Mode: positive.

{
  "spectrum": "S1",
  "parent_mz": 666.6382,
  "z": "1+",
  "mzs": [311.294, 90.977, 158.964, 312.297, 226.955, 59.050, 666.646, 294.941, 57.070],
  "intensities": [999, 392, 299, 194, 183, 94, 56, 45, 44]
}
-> [M]+ of C42H84NO4; a weak lead is dimethylbis[2-(octadecanoyloxy)ethyl]azanium, CCCCCCCCCCCCCCCCCC(=O)OCC[N+](C)(C)CCOC(=O)CCCCCCCCCCCCCCCCC or something close to it. Much of the strong signal is not assigned to this ion. RT = 381 s

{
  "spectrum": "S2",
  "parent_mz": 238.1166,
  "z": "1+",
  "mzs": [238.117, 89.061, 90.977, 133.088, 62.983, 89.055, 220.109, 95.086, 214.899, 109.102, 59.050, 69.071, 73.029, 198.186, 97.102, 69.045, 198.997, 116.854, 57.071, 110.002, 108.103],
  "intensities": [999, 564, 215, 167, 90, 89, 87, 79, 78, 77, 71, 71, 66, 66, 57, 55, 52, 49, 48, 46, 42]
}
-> Unknown. RT = 353 s

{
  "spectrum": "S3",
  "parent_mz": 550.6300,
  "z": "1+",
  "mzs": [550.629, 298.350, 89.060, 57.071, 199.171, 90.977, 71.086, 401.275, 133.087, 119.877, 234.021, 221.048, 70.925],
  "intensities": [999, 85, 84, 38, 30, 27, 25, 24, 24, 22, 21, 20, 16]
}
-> Not annotated. RT = 354 s

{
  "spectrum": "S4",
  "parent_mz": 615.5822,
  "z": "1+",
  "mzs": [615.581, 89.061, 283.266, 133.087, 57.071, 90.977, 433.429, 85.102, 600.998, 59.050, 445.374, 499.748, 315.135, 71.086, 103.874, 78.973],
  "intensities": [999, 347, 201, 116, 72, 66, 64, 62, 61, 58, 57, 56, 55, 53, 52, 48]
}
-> Unassigned. RT = 351 s

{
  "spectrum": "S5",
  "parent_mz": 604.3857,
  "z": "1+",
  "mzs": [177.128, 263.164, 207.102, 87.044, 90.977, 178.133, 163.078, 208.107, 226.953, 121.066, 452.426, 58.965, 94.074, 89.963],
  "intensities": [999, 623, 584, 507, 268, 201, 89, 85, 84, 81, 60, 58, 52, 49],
  "ann": ["C12H17O+", "C16H23O3+", "C12H15O3+", "C4H7O2+", "", "", "", "", "", "", "", "", "", ""]
}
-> [M+NH4]+ of C34H50O8; best candidate, uncertain: Cc1cc(CCC(=O)OCCOCCOCCOC(=O)CCc2cc(C)c(O)c(C(C)(C)C)c2)cc(C(C)(C)C)c1O. Class: Benzene and substituted derivatives. Estimated probability 0.65. RT = 355 s.
Candidates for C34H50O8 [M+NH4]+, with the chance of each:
  0.65 Cc1cc(CCC(=O)OCCOCCOCCOC(=O)CCc2cc(C)c(O)c(C(C)(C)C)c2)cc(C(C)(C)C)c1O
  0.35 none of these

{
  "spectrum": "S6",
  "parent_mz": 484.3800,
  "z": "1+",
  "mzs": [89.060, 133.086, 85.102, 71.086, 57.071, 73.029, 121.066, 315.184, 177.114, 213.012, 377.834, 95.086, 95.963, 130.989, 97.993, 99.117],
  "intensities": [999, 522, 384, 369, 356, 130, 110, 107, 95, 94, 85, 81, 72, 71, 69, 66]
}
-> Not annotated. RT = 359 s

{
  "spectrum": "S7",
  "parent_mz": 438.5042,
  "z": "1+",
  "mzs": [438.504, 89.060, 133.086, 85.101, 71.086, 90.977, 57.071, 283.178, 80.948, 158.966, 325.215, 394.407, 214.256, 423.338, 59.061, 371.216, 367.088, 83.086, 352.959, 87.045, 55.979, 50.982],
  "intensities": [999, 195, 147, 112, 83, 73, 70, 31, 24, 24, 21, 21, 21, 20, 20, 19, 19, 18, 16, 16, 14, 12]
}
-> No confident match or formula. RT = 359 s

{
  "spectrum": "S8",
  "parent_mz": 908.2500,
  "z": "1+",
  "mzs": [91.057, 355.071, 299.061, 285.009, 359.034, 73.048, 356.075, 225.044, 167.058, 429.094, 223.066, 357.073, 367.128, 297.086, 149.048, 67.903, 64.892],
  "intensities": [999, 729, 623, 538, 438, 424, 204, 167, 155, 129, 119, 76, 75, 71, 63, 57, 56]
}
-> Likely siloxane background ion. Estimated probability 0.95. RT = 359 s

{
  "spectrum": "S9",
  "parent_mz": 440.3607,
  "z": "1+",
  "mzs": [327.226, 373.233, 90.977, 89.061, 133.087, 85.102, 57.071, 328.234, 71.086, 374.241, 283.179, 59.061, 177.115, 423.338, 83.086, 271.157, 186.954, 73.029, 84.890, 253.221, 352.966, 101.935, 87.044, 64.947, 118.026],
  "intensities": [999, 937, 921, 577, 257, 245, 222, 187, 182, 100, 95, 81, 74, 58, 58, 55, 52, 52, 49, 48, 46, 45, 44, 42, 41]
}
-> No confident match or formula. RT = 373 s

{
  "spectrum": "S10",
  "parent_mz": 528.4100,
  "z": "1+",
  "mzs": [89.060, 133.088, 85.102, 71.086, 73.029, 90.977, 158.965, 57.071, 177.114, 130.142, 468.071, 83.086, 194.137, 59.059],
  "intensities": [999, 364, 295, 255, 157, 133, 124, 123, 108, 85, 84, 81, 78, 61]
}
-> No confident match or formula. RT = 377 s

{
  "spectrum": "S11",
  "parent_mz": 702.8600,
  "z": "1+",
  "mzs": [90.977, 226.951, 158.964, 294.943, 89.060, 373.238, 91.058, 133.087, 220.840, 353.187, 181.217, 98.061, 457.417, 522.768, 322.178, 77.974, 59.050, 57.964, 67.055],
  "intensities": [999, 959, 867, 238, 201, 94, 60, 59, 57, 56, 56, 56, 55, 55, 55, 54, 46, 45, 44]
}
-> Unknown. RT = 370 s

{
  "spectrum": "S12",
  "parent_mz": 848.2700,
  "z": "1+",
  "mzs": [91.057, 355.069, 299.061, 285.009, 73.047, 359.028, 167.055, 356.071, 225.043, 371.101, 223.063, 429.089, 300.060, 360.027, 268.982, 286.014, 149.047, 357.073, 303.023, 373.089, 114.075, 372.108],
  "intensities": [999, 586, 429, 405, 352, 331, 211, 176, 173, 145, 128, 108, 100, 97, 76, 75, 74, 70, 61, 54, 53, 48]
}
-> Likely siloxane background ion. Estimated probability 0.95. RT = 362 s

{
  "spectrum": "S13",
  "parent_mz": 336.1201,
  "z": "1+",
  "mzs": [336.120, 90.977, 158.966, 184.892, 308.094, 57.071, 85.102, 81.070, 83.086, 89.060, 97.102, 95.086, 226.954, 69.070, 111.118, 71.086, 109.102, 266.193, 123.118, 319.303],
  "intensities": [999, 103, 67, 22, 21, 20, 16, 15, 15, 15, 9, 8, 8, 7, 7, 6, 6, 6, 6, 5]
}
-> Ion formula probably C18H19NNaO4+. RT = 350 s

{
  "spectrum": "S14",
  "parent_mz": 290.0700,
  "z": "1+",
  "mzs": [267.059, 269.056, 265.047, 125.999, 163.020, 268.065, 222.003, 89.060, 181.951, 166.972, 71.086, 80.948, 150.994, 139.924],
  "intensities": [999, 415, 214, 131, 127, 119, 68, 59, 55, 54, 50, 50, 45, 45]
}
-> Unassigned. RT = 370 s

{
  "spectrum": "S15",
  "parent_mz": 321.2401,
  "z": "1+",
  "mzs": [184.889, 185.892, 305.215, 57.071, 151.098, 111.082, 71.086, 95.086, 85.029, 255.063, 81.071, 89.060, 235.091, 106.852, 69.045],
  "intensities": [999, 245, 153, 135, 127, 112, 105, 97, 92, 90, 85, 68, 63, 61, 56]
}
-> Not annotated. RT = 352 s

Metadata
MS platform: Q Exactive
Preparation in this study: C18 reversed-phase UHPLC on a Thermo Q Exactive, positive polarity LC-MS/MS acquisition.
Run type: standard
Method: C18 RP-UHPLC, positive mode, Q Exactive
Title: ONR HumanStudy
Keywords: Sleep
Repository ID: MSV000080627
